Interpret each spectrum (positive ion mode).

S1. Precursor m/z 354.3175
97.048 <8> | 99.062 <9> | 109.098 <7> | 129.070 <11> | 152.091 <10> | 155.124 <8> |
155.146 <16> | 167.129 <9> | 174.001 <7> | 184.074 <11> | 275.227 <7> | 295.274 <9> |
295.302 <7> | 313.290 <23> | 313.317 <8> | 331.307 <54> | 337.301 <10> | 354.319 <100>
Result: Unassigned. Elutes at 7.6 min.

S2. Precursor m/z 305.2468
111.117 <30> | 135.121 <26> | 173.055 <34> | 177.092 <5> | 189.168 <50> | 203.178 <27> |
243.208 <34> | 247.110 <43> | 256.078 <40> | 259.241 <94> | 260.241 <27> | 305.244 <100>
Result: Tentative composition C20H33O2+. Elutes at 7.5 min.

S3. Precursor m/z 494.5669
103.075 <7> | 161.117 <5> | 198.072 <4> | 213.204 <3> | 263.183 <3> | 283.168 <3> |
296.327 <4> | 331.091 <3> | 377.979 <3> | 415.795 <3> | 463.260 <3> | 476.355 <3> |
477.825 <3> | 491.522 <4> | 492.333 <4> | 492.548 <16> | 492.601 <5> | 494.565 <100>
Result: Tentative composition C34H72N+. This scan alone may not settle the call. Elutes at 7.5 min.

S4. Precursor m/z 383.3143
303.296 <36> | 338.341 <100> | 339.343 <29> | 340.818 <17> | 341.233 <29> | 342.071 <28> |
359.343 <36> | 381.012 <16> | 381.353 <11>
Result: Composition C21H44NaO4+; not identified further. Another ion of the same compound would help confirm this. Elutes at 7.7 min.

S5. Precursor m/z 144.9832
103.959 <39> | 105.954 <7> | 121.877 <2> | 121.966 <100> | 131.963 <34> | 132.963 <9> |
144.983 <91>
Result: Reads as chromium adduct ion (CrC2H7NO3+). (p = 0.86). Elutes at 7.5 min.

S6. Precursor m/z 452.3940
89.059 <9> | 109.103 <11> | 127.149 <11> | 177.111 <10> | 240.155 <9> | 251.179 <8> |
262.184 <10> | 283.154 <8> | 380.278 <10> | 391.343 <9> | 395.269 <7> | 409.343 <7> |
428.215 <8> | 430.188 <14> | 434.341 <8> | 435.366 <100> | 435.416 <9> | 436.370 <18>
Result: C24H54NO6+; most likely C24H50O6 as [M+NH4]+. No structure assigned. This scan alone may not settle the call. (p = 0.93). Elutes at 7.4 min.
Candidates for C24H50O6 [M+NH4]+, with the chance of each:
CCCCCCCCCCCCCCOCCOCCOCCOCCOCCO, p=0.47
not listed, p=0.53
Peak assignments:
m/z 435.366 C24H51O6+ (loss of NH3)
m/z 391.343 C22H47O5+ (loss of C2H7NO)
m/z 127.149 C9H19+
m/z 109.103 C8H13+

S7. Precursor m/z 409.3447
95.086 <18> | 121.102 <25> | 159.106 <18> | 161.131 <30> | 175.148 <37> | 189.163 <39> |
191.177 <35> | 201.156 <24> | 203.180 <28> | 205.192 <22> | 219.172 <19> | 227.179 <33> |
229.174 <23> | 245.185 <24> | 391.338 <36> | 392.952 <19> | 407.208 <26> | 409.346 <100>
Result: Tentative composition C29H45O+. (p = 0.85). Elutes at 7.7 min.
Peak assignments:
m/z 409.346 precursor
m/z 391.338 C29H43+ (loss of H2O)
m/z 227.179 C17H23+ (loss of C12H22O)
m/z 219.172 C15H23O+ (loss of C14H22)
m/z 203.180 C15H23+
m/z 191.177 C14H23+
m/z 189.163 C14H21+
m/z 175.148 C13H19+
m/z 161.131 C12H17+
m/z 121.102 C9H13+
m/z 95.086 C7H11+

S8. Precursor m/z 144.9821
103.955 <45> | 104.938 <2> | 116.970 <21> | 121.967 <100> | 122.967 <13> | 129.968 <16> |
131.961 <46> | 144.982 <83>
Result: Reads as inorganic or metal-containing ion. (p = 0.80). Elutes at 7.5 min.

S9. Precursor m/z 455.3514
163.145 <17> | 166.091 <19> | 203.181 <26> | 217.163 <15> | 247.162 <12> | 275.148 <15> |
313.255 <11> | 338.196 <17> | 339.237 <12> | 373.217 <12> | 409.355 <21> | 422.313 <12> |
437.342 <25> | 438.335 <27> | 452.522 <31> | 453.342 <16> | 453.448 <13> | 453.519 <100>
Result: Tentative composition C30H47O3+. Some main peaks are unassigned, so the spectrum may be mixed. Elutes at 7.5 min.

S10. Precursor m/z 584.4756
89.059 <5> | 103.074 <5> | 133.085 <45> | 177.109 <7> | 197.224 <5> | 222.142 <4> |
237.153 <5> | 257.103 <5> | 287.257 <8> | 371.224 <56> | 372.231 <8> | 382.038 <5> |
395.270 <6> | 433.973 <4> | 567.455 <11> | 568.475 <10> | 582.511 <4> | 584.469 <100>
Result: Likely CCCCCCCCCCCCCCOCCOCCOCCOCCOCCOCCOCCOCCO or a close isomer (C30H62O9, [M+NH4]+). (p = 0.71). Elutes at 7.2 min.
Candidates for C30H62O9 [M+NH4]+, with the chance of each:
CCCCCCCCCCCCCCOCCOCCOCCOCCOCCOCCOCCOCCO, p=0.71
not listed, p=0.29
Peak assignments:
m/z 584.469 precursor
m/z 371.224 C16H35O9+
m/z 287.257 C17H35O3+
m/z 197.224 C14H29+
m/z 133.085 C6H13O3+
m/z 103.074 C5H11O2+
m/z 89.059 C4H9O2+

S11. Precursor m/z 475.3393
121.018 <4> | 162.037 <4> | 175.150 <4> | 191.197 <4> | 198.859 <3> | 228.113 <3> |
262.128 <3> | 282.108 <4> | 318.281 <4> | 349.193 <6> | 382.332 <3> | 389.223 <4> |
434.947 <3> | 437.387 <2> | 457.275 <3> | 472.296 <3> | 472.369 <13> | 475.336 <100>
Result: Tentative composition C27H48NaO5+. Another ion of the same compound would help confirm this. Elutes at 7.7 min.

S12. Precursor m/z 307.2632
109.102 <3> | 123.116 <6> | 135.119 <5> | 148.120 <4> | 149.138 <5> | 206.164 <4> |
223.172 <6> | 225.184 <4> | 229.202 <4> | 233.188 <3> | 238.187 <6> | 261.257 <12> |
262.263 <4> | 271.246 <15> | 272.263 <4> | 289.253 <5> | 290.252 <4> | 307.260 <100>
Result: Tentative composition C20H35O2+. Elutes at 7.5 min.

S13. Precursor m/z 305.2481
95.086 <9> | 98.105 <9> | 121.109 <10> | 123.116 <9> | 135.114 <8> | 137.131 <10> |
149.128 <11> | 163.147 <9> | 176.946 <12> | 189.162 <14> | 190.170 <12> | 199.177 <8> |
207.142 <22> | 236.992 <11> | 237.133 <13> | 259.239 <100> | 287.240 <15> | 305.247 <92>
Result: C20H33O2+; most likely C20H32O2 as [M+H]+. No structure assigned. (p = 0.83). Elutes at 7.3 min.
Candidates, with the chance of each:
8(14)-Abietenic acid, CC(C)C1C=C2CCC3C(C)(C(=O)O)CCCC3(C)C2CC1 as [M+H]+, p=0.07
9-Hydroxy-13E-labden-15-oic acid, CC(=CC(=O)O)CCC1(O)C(C)CCC2C(C)(C)CCCC21C as [M+H-H2O]+, p=0.05
8-Abietenic acid, CC(C)C1CCC2=C(CCC3C(C)(C(=O)O)CCCC23C)C1 as [M+H]+, p=0.03
not listed, p=0.85
Peak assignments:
m/z 305.247 precursor
m/z 259.239 C19H31+ (loss of CH2O2)
m/z 189.162 C14H21+ (loss of C6H12O2)
m/z 163.147 C12H19+ (loss of C8H14O2)
m/z 137.131 C10H17+ (loss of C10H16O2)
m/z 123.116 C9H15+ (loss of C11H18O2)
m/z 95.086 C7H11+

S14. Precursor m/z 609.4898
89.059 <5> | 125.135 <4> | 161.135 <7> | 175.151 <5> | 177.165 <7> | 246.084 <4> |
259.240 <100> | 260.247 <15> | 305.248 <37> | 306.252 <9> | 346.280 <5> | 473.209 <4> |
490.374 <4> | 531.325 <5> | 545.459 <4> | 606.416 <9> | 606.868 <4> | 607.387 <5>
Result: Tentative composition C40H65O4+. This scan alone may not settle the call. (p = 0.90). Elutes at 7.4 min.
Peak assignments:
m/z 545.459 C35H61O4+ (loss of C5H4)
m/z 305.248 C20H33O2+
m/z 259.240 C19H31+
m/z 177.165 C13H21+

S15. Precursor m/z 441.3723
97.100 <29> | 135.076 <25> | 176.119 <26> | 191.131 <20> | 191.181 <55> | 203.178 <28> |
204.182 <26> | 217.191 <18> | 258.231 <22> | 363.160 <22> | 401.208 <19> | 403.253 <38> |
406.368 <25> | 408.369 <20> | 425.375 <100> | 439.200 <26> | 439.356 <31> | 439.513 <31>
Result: Tentative composition C30H49O2+. Some main peaks are unassigned, so the spectrum may be mixed. Elutes at 7.6 min.

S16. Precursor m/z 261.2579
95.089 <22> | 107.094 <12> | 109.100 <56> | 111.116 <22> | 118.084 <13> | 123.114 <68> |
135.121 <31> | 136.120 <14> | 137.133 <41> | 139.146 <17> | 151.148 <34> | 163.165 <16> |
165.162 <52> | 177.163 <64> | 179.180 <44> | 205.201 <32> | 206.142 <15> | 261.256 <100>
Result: Composition C19H33+; not identified further. (p = 1.00). Elutes at 7.6 min.
Peak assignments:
m/z 261.256 precursor
m/z 179.180 C13H23+ (loss of C6H10)
m/z 177.163 C13H21+ (loss of C6H12)
m/z 165.162 C12H21+ (loss of C7H12)
m/z 151.148 C11H19+ (loss of C8H14)
m/z 139.146 C10H19+ (loss of C9H14)
m/z 137.133 C10H17+ (loss of C9H16)
m/z 111.116 C8H15+ (loss of C11H18)
m/z 109.100 C8H13+ (loss of C11H20)

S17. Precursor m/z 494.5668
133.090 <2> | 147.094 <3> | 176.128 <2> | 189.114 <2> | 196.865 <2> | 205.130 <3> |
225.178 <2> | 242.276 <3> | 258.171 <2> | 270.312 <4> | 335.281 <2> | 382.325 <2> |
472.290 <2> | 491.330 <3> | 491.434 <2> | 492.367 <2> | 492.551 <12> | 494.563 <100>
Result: Tentative composition C34H72N+. This scan alone may not settle the call. Elutes at 7.7 min.

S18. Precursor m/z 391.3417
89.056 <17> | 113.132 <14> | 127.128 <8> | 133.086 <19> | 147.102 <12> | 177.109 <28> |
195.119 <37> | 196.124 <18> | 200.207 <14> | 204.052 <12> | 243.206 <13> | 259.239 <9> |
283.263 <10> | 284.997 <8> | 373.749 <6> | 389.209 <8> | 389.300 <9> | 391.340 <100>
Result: C22H47O5+; most likely C22H46O5 as [M+H]+. No structure assigned. Elutes at 7.4 min.

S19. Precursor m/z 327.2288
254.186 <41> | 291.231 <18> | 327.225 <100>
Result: Tentative composition C20H32NaO2+. Another ion of the same compound would help confirm this. Elutes at 7.4 min.

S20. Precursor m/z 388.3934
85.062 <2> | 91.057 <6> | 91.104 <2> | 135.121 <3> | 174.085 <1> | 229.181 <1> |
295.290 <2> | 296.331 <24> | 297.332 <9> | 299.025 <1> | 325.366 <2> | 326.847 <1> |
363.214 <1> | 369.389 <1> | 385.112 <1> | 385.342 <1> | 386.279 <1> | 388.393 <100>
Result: Likely N-Benzyldimethylstearyl ammonium, CCCCCCCCCCCCCCCCCC[N+](C)(C)Cc1ccccc1 or a close isomer (C27H50N, [M]+). This scan alone may not settle the call. (p = 0.88). Elutes at 7.7 min.
Candidates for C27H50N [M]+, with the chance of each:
N-Benzyldimethylstearyl ammonium, CCCCCCCCCCCCCCCCCC[N+](C)(C)Cc1ccccc1, p=0.88
not listed, p=0.12
Peak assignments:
m/z 388.393 precursor
m/z 296.331 C20H42N+ (loss of C7H8)

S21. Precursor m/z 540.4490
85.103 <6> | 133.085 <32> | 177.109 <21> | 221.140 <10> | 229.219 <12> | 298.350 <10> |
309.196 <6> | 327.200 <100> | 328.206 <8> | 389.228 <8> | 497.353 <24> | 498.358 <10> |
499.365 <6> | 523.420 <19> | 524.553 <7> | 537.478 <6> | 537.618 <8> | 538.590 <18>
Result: Tentative composition C28H62NO8+. (p = 0.58). Elutes at 7.3 min.
Candidates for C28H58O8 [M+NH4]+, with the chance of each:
CCCCCCCCCCCCCCOCCOCCOCCOCCOCCOCCOCCO, p=0.38
not listed, p=0.62
Peak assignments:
m/z 523.420 C28H59O8+ (loss of NH3)
m/z 327.200 C14H31O8+
m/z 298.350 C20H44N+
m/z 85.103 C6H13+

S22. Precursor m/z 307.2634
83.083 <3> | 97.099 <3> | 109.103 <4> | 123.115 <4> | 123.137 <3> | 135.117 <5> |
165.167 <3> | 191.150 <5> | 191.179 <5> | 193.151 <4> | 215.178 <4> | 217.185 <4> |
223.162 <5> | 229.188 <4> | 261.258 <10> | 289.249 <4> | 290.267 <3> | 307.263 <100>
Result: Composition C20H35O2+; not identified further. Elutes at 7.6 min.

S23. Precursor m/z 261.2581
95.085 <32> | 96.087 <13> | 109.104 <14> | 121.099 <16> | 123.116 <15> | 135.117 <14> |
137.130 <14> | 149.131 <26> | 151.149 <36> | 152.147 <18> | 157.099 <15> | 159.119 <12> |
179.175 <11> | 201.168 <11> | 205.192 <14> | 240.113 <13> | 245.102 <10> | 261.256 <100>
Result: Tentative composition C19H33+. Elutes at 7.6 min.

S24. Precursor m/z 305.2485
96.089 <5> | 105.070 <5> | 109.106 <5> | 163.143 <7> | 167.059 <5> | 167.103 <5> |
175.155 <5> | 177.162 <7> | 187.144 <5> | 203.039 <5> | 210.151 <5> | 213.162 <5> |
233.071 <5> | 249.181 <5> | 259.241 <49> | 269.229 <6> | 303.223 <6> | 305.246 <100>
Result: C20H33O2+; most likely C20H32O2 as [M+H]+. No structure assigned. (p = 0.78). Elutes at 7.3 min.
Peak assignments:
m/z 305.246 precursor
m/z 269.229 C20H29+ (loss of 2 H2O)
m/z 259.241 C19H31+ (loss of CH2O2)
m/z 177.162 C13H21+ (loss of C7H12O2)
m/z 105.070 C8H9+

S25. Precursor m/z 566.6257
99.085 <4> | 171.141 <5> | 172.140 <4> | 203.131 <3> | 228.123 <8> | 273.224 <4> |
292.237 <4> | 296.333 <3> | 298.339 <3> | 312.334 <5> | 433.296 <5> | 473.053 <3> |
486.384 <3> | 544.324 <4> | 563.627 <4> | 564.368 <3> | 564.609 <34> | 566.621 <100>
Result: Ranked ion formulas (unconfirmed): C38H80NO+ 0.12. Elutes at 7.5 min.

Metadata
Organism or sample type: Homo sapiens
Mass spectrometer: maXis
Preparation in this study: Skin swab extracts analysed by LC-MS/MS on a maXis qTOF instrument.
Material: skin swab extract
Data set: skin swabs
